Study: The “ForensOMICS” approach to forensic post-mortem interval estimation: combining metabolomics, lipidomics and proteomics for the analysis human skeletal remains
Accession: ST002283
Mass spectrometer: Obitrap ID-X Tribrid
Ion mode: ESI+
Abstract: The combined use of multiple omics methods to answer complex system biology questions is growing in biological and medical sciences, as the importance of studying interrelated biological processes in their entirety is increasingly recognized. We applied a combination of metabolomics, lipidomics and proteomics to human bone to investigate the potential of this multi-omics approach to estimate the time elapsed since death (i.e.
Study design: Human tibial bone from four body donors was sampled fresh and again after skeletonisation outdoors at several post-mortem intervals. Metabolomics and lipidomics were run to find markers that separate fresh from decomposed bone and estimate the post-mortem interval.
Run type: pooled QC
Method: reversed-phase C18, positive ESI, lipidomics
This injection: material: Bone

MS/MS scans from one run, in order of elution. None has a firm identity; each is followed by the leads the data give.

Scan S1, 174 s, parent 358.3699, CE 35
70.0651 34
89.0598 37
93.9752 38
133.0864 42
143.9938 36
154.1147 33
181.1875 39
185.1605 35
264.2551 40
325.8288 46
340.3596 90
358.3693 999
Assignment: Ion formula C22H48NO2+; adduct and structure open. A better scan would help confirm this.

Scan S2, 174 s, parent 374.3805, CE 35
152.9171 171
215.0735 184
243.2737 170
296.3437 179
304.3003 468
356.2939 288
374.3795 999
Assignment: Ion formula C26H48N+; adduct and structure open. A better scan would help confirm this.

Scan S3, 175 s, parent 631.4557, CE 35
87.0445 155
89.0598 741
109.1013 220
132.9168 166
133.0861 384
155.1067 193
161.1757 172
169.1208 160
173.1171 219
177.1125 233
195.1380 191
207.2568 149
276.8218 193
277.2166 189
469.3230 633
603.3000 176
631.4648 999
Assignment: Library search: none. Formula: undetermined. Low-mass fragments fit 161.1757 C7H21N4+, 155.1067 C9H15O2+, 109.1013 C8H13+, 89.0598 C4H9O2+, 87.0445 C4H7O2+. The spectrum may be mixed.

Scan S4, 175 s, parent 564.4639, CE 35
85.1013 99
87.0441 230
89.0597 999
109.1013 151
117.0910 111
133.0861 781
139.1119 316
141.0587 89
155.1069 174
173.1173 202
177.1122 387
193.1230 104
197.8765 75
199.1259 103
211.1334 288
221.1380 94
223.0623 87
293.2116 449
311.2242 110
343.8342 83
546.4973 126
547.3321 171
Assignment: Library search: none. Formula: undetermined. Low-mass fragments fit 173.1173 C9H17O3+, 155.1069 C9H15O2+, 139.1119 C9H15O+, 117.0910 C6H13O2+, 109.1013 C8H13+, 89.0597 C4H9O2+, 87.0441 C4H7O2+, 85.1013 C6H13+. The spectrum may be mixed.

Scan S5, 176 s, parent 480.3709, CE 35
71.0856 559 C5H11+
85.1012 544 C6H13+
89.0597 996
133.0860 999
149.0234 508 C8H5O3+
159.0870 292
239.1496 633
299.0616 422
435.3670 442
460.1901 365
478.3725 301
Assignment: Tentative composition C28H50NO5+. A better scan would help confirm this.

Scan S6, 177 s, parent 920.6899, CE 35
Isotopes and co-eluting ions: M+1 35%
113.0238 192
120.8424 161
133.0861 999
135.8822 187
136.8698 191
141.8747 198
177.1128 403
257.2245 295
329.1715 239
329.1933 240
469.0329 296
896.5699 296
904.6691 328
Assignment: Tentative composition C46H98NO16+. A better scan would help confirm this.

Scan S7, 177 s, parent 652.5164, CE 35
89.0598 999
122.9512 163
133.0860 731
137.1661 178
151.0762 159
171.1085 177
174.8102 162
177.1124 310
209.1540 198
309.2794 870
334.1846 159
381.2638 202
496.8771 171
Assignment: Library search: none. Formula: undetermined. Low-mass fragments fit 89.0598 C4H9O2+. The spectrum may be mixed.

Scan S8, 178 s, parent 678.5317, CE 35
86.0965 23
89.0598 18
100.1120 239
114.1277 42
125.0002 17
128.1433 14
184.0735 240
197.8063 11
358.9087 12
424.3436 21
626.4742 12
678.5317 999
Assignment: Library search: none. Formula: undetermined. Low-mass fragments fit 128.1433 C8H18N+, 114.1277 C7H16N+, 100.1120 C6H14N+, 89.0598 C4H9O2+, 86.0965 C5H12N+.

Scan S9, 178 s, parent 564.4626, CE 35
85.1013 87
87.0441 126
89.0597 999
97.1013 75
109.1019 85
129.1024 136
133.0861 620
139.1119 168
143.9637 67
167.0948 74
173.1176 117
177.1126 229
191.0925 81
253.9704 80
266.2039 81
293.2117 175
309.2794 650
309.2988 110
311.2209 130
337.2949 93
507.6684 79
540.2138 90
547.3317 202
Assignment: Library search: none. Formula: undetermined. Low-mass fragments fit 173.1176 C9H17O3+, 139.1119 C9H15O+, 129.1024 C6H13N2O+, 109.1019 C8H13+, 97.1013 C7H13+, 89.0597 C4H9O2+, 87.0441 C4H7O2+, 85.1013 C6H13+.

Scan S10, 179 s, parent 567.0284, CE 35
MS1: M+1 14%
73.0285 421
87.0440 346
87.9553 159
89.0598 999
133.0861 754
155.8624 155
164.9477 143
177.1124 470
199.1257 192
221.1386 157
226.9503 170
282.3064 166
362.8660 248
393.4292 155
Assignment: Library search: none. Formula: undetermined. Low-mass fragments fit 89.0598 C4H9O2+, 87.0440 C4H7O2+, 73.0285 C3H5O2+.

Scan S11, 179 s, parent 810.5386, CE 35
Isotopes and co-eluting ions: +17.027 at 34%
97.1014 27 C7H13+
97.8592 23
100.1240 24
104.9384 28
107.0856 42 C8H11+
125.0604 32 C7H9O2+
125.0964 120 C8H13O+
138.0641 35
181.1226 209 C11H17O2+
199.1332 204 C11H19O3+
284.1192 47 C21H16O+•
348.3091 41
358.2132 40 C22H30O4+•
397.2597 89 C22H37O6+
428.5149 46
610.0334 54
757.5676 44
810.5388 999 precursor
Assignment: [M+NH4]+ of C44H72O12; a weak lead is CCC1CC2CCC(O2)C(C)C(=O)OC(C(C)C)CC2CCC(O2)C(C)C(=O)OC(CC)CC2CCC(O2)C(C)C(=O)OC(C)CC2CCC(O2)C(C)C(=O)O1 or something close to it.
Chance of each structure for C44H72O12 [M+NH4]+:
Tetranactin, CCC1CC2CCC(O2)C(C)C(=O)OC(CC)CC2CCC(O2)C(C)C(=O)OC(CC)CC2CCC(O2)C(C)C(=O)OC(CC)CC2CCC(O2)C(C)C(=O)O1 0.30
CCC1CC2CCC(O2)C(C)C(=O)OC(C(C)C)CC2CCC(O2)C(C)C(=O)OC(CC)CC2CCC(O2)C(C)C(=O)OC(C)CC2CCC(O2)C(C)C(=O)O1 0.15
CCC1CC2CCC(O2)C(C)C(=O)OC(C)CC2CCC(O2)C(C)C(=O)OC(C(C)C)CC2CCC(O2)C(C)C(=O)OC(CC)CC2CCC(O2)C(C)C(=O)O1 0.10
none of these 0.45

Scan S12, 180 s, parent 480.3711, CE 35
71.0855 336 C5H11+
84.0502 233
89.0598 999
100.0349 215
133.0859 617
149.0236 497 C8H5O3+
235.9189 227
239.1490 454
404.1711 247
Assignment: Tentative composition C28H50NO5+. A better scan would help confirm this.

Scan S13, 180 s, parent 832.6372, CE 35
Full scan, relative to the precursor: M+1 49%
89.0597 999 C4H9O2+
90.0631 90
112.8821 66
113.9795 68
117.0910 196 C6H13O2+
123.9610 90
131.9786 91
133.0860 819
134.0894 99
140.1110 109
153.0956 90
153.9658 94
176.8118 112
177.1124 419
184.0728 86
211.0533 97
221.1376 121 C10H21O5+
314.3137 161
353.2177 104 C16H33O8+
467.7768 125
673.9992 128
804.3589 133
816.5317 108
816.6134 531
Assignment: [M+NH4]+ of C42H86O14; a weak lead is CCCCCCCCCCCCCCCCOCCOCCOCCOCCOCCOCCOCCOCCOCCOCCOCCOCCOCCO or something close to it.
Chance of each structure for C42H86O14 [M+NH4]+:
CCCCCCCCCCCCCCCCOCCOCCOCCOCCOCCOCCOCCOCCOCCOCCOCCOCCOCCO 0.53
none of these 0.47

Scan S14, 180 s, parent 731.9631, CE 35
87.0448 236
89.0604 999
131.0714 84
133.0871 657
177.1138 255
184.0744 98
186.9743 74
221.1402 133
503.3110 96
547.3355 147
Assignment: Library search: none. Formula: undetermined. Low-mass fragments fit 89.0604 C4H9O2+, 87.0448 C4H7O2+.

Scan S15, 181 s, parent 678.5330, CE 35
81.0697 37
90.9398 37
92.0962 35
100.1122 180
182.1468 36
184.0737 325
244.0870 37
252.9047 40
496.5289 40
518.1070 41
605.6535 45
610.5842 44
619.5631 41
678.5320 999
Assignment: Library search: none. Formula: undetermined. Low-mass fragments fit 100.1122 C6H14N+, 81.0697 C6H9+.
